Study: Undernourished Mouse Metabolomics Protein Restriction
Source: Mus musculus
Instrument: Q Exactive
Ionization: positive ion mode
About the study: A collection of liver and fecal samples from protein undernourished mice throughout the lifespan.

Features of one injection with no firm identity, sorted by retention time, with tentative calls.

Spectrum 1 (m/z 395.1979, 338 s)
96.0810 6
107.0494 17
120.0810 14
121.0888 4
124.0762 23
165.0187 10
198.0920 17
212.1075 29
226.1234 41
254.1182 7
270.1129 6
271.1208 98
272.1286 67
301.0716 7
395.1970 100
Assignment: Tentative composition C23H27N2O4+. A better scan would help confirm this.
Peaks:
395.1970 precursor
272.1286 C16H18NO3+
270.1129 C16H16NO3+
254.1182 C16H16NO2+
226.1234 C15H16NO+
212.1075 C14H14NO+
198.0920 C13H12NO+
165.0187 C8H5O4+
124.0762 C7H10NO+
120.0810 C8H10N+
107.0494 C7H7O+
96.0810 C6H10N+

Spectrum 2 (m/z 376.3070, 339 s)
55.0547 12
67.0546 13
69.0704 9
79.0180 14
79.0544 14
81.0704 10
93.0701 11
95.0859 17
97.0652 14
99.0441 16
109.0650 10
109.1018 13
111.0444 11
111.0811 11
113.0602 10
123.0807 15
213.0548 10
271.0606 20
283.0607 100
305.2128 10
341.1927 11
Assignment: Tentative composition C20H42NO5+. This spectrum alone may not be enough to confirm it.
Peaks:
123.0807 C8H11O+
113.0602 C6H9O2+
111.0811 C7H11O+
111.0444 C6H7O2+
109.1018 C8H13+
109.0650 C7H9O+
99.0441 C5H7O2+
97.0652 C6H9O+
95.0859 C7H11+
93.0701 C7H9+
81.0704 C6H9+
79.0544 C6H7+
79.0180 C5H3O+
69.0704 C5H9+
67.0546 C5H7+
55.0547 C4H7+

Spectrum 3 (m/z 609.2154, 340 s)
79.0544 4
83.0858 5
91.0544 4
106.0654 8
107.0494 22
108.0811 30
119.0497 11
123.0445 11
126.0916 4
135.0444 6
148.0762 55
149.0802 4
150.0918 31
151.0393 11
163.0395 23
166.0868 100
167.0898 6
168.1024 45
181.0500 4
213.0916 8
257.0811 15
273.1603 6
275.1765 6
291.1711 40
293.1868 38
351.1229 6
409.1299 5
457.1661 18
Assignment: Tentative composition C36H33O9+. A better scan would help confirm this. Much of the strong signal is not assigned to this ion.

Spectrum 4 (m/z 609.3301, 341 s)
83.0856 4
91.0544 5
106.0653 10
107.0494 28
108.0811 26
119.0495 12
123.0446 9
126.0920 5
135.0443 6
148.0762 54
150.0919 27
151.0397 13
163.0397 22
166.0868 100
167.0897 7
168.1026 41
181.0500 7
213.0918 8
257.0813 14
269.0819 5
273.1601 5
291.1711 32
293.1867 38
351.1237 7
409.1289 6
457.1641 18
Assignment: Ion C33H45N4O7+, likely [M+H]+ of C33H44N4O7; structure open. Likely class: Tetrapyrroles and derivatives.
Possible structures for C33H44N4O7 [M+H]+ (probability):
CCC1=C(C)C(Cc2[nH]c(Cc3[nH]c(CC4NC(=O)C(C)=C4CCO)c(C)c3CCC(=O)O)c(CCC(=O)O)c2C)NC1=O (0.10)
other (0.90)
Peaks:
409.1289 C23H21O7+
351.1237 C21H19O5+
293.1867 C16H25N2O3+
291.1711 C16H23N2O3+
273.1601 C16H21N2O2+
213.0918 C14H13O2+
168.1026 C9H14NO2+
166.0868 C9H12NO2+
163.0397 C9H7O3+
151.0397 C8H7O3+
150.0919 C9H12NO+
148.0762 C9H10NO+
135.0443 C8H7O2+
126.0920 C7H12NO+
123.0446 C7H7O2+
119.0495 C8H7O+
108.0811 C7H10N+
107.0494 C7H7O+
106.0653 C7H8N+
91.0544 C7H7+
83.0856 C6H11+

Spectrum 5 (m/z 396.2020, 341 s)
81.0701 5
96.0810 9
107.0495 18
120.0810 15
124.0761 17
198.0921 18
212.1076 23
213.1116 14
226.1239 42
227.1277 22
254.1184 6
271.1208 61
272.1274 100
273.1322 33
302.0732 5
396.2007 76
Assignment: Tentative composition C23H27N2O4+. The selected precursor is its M+1 isotope peak.

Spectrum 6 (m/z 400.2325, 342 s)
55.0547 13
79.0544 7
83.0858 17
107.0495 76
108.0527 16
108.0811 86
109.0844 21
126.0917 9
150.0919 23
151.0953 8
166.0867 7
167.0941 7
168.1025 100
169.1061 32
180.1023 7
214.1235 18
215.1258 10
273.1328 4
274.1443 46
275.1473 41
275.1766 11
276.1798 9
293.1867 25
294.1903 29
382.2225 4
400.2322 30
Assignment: Ion C23H31N2O4+, likely [M+H]+ of C23H30N2O4; structure open. The selected precursor is its M+1 isotope peak.

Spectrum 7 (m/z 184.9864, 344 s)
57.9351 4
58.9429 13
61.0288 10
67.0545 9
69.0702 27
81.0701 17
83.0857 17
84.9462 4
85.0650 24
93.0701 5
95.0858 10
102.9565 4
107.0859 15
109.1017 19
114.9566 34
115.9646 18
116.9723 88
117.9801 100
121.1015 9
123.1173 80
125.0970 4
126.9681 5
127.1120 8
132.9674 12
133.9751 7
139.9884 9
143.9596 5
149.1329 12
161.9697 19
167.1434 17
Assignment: Reads as inorganic or metal-containing ion. A better scan would help confirm this.

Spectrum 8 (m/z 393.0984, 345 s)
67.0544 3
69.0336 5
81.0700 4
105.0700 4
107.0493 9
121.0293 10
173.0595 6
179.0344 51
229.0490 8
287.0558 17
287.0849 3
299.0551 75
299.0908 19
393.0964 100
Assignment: Ion C22H17O7+, likely [M+H]+ of C22H16O7; structure open.
Peaks:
393.0964 precursor
299.0551 C16H11O6+ (loss of C6H6O)
287.0558 C15H11O6+
229.0490 C13H9O4+
179.0344 C9H7O4+
173.0595 C11H9O2+
121.0293 C7H5O2+
107.0493 C7H7O+
105.0700 C8H9+
81.0700 C6H9+
69.0336 C4H5O+
67.0544 C5H7+
